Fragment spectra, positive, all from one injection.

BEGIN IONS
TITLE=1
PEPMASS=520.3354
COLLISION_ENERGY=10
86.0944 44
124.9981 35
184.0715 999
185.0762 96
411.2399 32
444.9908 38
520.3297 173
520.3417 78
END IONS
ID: A weak lead: LPC 18:2, C26H50NO7P, [M+H]+. A better scan would help confirm this. Estimated probability 0.64. tR 522 s.
Peaks: 184.0715 C5H15NO4P+; 520.3417 C26H51NO7P+ (precursor)

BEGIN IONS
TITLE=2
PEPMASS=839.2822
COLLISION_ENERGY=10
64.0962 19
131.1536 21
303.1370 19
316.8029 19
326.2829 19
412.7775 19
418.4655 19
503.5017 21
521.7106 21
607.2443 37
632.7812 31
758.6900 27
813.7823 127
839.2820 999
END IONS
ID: Unknown. tR 521 s.

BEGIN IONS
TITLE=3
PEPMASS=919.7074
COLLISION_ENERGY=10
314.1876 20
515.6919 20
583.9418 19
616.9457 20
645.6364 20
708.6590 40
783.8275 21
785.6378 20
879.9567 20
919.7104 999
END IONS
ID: Ion formula C57H100KO6+; adduct and structure open. This ion alone may not settle the call. tR 513 s.

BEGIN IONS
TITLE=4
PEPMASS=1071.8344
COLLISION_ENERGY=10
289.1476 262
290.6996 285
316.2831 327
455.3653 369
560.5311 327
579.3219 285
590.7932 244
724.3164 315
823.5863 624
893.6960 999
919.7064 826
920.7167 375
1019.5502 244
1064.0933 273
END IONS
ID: Reads as multiply charged ion. This ion alone may not settle the call. Estimated probability 0.90. The spectrum may be mixed. tR 517 s.

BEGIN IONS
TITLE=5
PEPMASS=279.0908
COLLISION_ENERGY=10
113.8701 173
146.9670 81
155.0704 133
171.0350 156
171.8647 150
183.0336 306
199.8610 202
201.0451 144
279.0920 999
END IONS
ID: Best ion formula, uncertain: C18H16OP+. tR 517 s.

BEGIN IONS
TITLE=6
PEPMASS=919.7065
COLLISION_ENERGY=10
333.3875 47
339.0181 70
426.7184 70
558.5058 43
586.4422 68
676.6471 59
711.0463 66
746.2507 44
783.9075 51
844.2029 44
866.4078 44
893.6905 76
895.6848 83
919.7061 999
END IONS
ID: Ion formula C57H100KO6+; adduct and structure open. This ion alone may not settle the call. tR 515 s.

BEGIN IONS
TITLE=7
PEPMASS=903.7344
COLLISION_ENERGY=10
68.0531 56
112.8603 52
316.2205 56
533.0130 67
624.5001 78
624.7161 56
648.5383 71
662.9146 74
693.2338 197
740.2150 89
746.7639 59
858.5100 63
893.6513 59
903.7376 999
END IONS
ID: Ion formula C57H100NaO6+; adduct and structure open. This ion alone may not settle the call. tR 516 s.

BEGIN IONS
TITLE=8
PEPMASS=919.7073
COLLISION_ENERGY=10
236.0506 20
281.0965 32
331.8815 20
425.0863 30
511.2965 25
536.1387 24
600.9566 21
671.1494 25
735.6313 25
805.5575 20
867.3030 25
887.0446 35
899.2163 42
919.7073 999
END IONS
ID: Best ion formula, uncertain: C57H100KO6+. This ion alone may not settle the call. tR 524 s.

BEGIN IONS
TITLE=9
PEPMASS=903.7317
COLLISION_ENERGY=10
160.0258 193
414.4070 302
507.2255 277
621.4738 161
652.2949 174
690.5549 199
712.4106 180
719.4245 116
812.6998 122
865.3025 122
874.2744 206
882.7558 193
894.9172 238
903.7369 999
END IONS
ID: Ion formula C57H100NaO6+; adduct and structure open. This ion alone may not settle the call. tR 512 s.

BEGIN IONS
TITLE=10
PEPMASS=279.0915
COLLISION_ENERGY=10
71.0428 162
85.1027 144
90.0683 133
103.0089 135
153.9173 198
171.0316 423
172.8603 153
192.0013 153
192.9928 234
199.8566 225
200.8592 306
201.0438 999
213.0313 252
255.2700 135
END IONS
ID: Best ion formula, uncertain: C18H16OP+. Some main peaks are unassigned, so the spectrum may be mixed. tR 511 s.

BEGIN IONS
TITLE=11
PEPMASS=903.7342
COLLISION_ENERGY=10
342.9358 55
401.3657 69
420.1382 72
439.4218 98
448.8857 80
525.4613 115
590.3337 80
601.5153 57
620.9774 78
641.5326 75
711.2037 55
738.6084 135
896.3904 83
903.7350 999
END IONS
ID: Ion formula C57H100NaO6+; adduct and structure open. This ion alone may not settle the call. tR 518 s.

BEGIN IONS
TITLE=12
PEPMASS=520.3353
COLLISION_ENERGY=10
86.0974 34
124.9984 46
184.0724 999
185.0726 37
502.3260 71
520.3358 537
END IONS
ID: Ion C26H51NO7P+, likely [M+H]+ of C26H50NO7P; structure open. Likely class: Glycerophospholipids. Estimated probability 0.94. tR 524 s.
Peaks: 124.9984 C2H6O4P+; 184.0724 C5H15NO4P+; 502.3260 C26H49NO6P+ (loss of H2O); 520.3358 C26H51NO7P+ (precursor)

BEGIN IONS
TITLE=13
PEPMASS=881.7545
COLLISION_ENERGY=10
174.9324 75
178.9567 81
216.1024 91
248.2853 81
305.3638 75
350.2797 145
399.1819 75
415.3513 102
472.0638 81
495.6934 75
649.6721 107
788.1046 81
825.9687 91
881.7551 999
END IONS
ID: Best ion formula, uncertain: C57H101O6+. This ion alone may not settle the call. tR 513 s.

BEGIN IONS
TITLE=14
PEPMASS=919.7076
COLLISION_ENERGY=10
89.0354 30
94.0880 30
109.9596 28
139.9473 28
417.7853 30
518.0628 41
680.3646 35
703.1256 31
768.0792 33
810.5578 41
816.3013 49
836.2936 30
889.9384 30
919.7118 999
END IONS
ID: Best ion formula, uncertain: C57H100KO6+. This ion alone may not settle the call. tR 521 s.

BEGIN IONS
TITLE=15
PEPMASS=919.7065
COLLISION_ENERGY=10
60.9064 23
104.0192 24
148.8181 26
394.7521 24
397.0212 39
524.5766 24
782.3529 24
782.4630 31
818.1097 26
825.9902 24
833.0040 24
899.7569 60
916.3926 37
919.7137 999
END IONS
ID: Ion formula C57H100KO6+; adduct and structure open. This ion alone may not settle the call. tR 516 s.

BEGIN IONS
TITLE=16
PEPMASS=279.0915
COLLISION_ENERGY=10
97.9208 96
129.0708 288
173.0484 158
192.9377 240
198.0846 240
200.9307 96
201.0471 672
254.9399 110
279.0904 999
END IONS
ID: Ion formula C18H16OP+; adduct and structure open. A better scan would help confirm this. tR 512 s.

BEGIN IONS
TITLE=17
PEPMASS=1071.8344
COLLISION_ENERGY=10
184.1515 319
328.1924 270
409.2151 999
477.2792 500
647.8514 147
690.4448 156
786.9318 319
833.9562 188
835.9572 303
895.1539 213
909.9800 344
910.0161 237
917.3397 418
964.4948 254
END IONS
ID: Reads as multiply charged ion. This ion alone may not settle the call. Estimated probability 0.90. The spectrum may be mixed. tR 518 s.

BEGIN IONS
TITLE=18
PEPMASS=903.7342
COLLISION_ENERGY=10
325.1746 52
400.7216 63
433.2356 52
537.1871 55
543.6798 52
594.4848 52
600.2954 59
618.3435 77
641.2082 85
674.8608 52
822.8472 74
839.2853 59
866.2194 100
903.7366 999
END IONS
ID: Ion formula C57H100NaO6+; adduct and structure open. This ion alone may not settle the call. tR 519 s.

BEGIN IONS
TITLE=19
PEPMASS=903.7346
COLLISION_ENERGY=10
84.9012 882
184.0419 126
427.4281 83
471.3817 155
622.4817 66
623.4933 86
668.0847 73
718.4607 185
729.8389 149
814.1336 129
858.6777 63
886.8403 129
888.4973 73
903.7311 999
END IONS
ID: Ion formula C57H100NaO6+; adduct and structure open. This ion alone may not settle the call. Some main peaks are unassigned, so the spectrum may be mixed. tR 514 s.

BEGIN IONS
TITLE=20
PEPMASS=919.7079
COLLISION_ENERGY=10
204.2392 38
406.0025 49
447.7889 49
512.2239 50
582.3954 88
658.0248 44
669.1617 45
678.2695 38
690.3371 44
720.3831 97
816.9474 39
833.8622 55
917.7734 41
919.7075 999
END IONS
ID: Ion formula C57H100KO6+; adduct and structure open. This ion alone may not settle the call. tR 518 s.

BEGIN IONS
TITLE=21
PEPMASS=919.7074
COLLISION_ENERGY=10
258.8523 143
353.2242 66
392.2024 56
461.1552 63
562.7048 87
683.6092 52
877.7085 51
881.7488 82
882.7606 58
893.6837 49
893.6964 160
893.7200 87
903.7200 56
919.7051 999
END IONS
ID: Ion formula C57H100KO6+; adduct and structure open. This ion alone may not settle the call. tR 512 s.

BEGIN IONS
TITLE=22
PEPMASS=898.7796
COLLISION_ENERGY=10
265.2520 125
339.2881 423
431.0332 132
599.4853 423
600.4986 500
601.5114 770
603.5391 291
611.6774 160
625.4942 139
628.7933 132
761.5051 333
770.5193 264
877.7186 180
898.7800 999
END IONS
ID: Ion formula C57H104NO6+; adduct and structure open. tR 517 s.

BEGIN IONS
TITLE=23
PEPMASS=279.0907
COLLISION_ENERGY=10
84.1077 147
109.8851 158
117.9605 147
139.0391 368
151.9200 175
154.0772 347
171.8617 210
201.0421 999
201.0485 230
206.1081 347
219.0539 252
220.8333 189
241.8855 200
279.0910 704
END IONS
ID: Ion formula C18H16OP+; adduct and structure open. A better scan would help confirm this. Some main peaks are unassigned, so the spectrum may be mixed. tR 515 s.

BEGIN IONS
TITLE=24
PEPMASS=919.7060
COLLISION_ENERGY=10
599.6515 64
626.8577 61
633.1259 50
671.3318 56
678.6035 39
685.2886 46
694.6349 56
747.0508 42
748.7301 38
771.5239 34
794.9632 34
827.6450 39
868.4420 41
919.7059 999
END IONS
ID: Best ion formula, uncertain: C57H100KO6+. This ion alone may not settle the call. tR 522 s.

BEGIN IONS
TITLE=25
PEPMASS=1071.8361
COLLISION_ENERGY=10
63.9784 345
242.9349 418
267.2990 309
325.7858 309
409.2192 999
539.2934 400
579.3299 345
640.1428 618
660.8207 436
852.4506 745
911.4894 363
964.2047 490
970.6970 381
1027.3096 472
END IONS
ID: Reads as multiply charged ion. This ion alone may not settle the call. Estimated probability 0.90. The spectrum may be mixed. tR 522 s.

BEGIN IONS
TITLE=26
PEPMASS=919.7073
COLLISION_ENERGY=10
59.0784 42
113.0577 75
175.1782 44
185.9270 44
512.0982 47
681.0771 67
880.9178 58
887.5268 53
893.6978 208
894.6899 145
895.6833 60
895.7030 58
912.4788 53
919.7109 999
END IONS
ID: Best ion formula, uncertain: C57H100KO6+. This ion alone may not settle the call. tR 525 s.

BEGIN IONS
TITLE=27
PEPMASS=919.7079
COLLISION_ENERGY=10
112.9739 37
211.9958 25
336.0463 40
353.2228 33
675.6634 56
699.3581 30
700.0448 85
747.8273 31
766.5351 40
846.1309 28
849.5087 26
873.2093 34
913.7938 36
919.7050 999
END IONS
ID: Ion formula C57H100KO6+; adduct and structure open. This ion alone may not settle the call. tR 518 s.

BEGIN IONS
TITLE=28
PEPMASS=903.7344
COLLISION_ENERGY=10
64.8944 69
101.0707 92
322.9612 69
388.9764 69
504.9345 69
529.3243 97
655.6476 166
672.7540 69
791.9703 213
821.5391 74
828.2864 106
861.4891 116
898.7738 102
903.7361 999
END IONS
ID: Ion formula C57H100NaO6+; adduct and structure open. This ion alone may not settle the call. tR 517 s.

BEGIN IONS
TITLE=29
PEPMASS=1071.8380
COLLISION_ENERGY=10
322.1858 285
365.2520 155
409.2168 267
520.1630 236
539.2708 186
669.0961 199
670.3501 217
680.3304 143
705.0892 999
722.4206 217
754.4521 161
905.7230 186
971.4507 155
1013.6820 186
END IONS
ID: Reads as multiply charged ion. This ion alone may not settle the call. Estimated probability 0.90. The spectrum may be mixed. tR 520 s.

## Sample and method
Acquired on: Waters SYNAPT G2-S
